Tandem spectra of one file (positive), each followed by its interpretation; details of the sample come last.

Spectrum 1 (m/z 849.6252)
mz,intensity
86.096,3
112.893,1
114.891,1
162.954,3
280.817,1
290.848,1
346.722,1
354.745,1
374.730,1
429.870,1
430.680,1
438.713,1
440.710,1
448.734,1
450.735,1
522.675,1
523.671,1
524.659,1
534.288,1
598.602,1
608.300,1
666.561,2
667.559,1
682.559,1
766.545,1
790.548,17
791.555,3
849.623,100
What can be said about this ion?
Precursor loses C3H9N to 790.548. Fragments with one fitting formula: 86.096 C5H12N+. Retention 10.6 min.

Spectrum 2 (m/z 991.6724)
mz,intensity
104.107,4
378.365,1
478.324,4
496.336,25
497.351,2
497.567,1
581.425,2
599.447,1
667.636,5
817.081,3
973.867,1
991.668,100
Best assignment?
Tentative composition C48H101N2O14P2+. Retention 13.8 min.

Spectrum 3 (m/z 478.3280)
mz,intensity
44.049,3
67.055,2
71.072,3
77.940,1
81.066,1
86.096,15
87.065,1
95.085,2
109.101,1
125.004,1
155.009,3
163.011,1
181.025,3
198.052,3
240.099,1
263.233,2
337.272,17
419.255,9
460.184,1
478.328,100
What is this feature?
Precursor loses C3H9N to 419.255. Fragments with one fitting formula: 109.101 C8H13+, 95.085 C7H11+, 86.096 C5H12N+, 67.055 C5H7+, 44.049 C2H6N+. Often a marker: 86.096 (leucine or isoleucine immonium); isomers are possible. Retention 13.9 min.

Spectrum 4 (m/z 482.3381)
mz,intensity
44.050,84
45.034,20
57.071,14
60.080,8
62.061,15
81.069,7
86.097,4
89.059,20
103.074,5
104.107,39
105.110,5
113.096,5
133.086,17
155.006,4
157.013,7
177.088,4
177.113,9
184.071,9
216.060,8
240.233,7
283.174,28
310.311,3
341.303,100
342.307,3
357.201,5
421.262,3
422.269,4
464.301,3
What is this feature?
Fragments with one fitting formula: 104.107 C5H14NO+, 89.059 C4H9O2+, 81.069 C6H9+, 62.061 C2H8NO+, 60.080 C3H10N+, 45.034 C2H5O+, 44.050 C2H6N+. Often a marker: 104.107 (choline), 89.059 (polyethylene glycol unit); isomers are possible. Retention 14.7 min.

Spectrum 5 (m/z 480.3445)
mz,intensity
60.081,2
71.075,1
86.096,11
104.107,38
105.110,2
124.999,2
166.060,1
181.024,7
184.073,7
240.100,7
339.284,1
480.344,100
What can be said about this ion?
Composition C24H51NO6P+; not identified further. A better scan would help confirm this. Retention 11.7 min.

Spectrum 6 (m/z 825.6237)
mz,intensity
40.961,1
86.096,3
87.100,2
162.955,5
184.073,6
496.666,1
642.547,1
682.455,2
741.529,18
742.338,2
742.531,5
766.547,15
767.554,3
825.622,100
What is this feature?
Precursor loses C3H9N to 766.547. Fragments with one fitting formula: 86.096 C5H12N+. Retention 9.9 min.

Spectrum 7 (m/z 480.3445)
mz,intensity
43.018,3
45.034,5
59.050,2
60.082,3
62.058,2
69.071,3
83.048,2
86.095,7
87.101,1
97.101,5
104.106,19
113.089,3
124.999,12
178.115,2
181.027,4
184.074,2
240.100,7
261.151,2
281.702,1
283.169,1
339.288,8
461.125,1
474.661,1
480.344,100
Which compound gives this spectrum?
Tentatively the lipid LPC O-16:1 (C24H50NO6P, [M+H]+). Retention 12.3 min.

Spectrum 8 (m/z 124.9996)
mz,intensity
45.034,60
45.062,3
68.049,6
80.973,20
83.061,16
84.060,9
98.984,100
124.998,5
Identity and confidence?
Precursor loses HPO3 to 45.034. Ion C2H6O4P+, likely [M+H]+ of C2H5O4P; structure open. Retention 13.8 min.
Possible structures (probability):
- O=P1(O)OCCO1 as [M+H]+, p=0.22
- 2-Hydroxyethyl phosphate, O=P(O)(O)OCCO as [M+H-H2O]+, p=0.08
- none of these, p=0.70

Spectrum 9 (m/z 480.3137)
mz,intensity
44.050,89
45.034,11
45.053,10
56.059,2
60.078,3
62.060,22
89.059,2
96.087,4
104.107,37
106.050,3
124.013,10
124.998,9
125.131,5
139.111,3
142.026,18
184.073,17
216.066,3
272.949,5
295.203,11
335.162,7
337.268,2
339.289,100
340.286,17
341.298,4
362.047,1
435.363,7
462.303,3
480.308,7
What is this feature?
Fragments with one fitting formula: 104.107 C5H14NO+, 62.060 C2H8NO+, 45.034 C2H5O+, 44.050 C2H6N+. Often a marker: 104.107 (choline); isomers are possible. Ranked ion formulas (unconfirmed): C30H42NO4+ (score 0.43, explains 73%). Retention 14.5 min.

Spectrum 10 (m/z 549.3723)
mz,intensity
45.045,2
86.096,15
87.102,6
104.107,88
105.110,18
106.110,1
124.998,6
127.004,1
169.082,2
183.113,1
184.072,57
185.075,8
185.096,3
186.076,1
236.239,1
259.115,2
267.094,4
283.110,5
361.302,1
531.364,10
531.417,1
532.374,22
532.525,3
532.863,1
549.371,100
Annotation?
Precursor loses H2O to 531.364. Fragments with one fitting formula: 104.107 C5H14NO+, 86.096 C5H12N+. Often a marker: 104.107 (choline); isomers are possible. Retention 12.7 min.

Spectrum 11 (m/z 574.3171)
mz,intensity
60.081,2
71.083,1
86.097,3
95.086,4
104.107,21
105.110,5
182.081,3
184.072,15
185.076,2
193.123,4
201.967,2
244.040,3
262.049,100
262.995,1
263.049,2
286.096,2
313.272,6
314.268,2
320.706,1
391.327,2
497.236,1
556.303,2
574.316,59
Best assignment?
Fragments with one fitting formula: 104.107 C5H14NO+. Often a marker: 104.107 (choline); isomers are possible. Ranked ion formulas (unconfirmed): C28H49NO9P+ (score 0.27, explains 90%). Retention 12.6 min.

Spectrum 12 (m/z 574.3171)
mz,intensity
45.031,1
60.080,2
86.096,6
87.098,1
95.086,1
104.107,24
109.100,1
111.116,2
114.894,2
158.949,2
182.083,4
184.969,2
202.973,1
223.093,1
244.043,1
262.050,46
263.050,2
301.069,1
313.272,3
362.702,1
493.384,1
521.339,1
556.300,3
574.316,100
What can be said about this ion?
Fragments with one fitting formula: 111.116 C8H15+, 104.107 C5H14NO+, 86.096 C5H12N+. Often a marker: 104.107 (choline); isomers are possible. Retention 13.6 min.

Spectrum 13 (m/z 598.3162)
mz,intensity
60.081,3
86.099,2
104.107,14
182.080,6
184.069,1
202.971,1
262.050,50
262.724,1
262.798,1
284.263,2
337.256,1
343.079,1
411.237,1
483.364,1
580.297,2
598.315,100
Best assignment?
Fragments with one fitting formula: 104.107 C5H14NO+, 60.081 C3H10N+. Often a marker: 104.107 (choline); isomers are possible. Retention 13.3 min.

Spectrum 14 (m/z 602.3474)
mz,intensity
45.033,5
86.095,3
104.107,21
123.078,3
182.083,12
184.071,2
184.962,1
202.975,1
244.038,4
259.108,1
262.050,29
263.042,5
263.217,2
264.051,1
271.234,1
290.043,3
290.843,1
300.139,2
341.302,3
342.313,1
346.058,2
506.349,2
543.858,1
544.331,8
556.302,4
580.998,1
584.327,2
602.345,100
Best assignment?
Fragments with one fitting formula: 104.107 C5H14NO+, 86.095 C5H12N+, 45.033 C2H5O+. Often a marker: 104.107 (choline); isomers are possible. Retention 13.0 min.

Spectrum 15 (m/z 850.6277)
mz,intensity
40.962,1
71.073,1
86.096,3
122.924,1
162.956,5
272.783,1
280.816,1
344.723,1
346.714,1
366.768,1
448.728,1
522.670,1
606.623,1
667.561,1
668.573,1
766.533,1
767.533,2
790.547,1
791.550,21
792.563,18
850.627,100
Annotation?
Tentative composition C47H90NNaO8P+. Retention 10.2 min.

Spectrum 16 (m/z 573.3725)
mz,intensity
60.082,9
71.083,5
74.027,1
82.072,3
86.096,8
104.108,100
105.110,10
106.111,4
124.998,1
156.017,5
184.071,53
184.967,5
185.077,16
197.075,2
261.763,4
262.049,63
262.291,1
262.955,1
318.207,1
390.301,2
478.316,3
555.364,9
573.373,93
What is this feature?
Fragments with one fitting formula: 104.108 C5H14NO+, 86.096 C5H12N+. Often a marker: 104.108 (choline); isomers are possible. Retention 12.7 min.

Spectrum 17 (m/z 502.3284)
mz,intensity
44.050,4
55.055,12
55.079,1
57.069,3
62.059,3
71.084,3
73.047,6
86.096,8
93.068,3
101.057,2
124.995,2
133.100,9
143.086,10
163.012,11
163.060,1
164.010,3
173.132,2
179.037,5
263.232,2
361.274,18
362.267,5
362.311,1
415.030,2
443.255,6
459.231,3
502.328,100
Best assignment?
Precursor loses C3H9N to 443.255. Tentative composition C26H49NO6P+. The call may need more than this one scan. Retention 13.6 min.

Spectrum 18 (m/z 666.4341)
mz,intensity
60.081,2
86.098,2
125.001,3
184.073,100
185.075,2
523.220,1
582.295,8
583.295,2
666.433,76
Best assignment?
Likely the lipid PC 25:1;O2 (C33H64NO10P, [M+H]+). Retention 11.2 min.

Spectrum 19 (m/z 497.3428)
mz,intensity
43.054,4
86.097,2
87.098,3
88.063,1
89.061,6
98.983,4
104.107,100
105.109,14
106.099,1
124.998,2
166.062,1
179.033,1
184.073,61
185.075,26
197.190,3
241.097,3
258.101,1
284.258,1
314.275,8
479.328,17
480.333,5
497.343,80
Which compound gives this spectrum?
Composition C24H51NO7P+; not identified further. Likely class: Glycerophospholipids. The selected precursor is its M+1 isotope peak. Retention 14.6 min.

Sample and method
Organism or sample type: Homo sapiens
Acquired on: 6545 Q-TOF LC/MS
Dataset: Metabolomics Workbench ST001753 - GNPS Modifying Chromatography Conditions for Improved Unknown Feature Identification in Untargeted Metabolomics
Keywords: GNPS
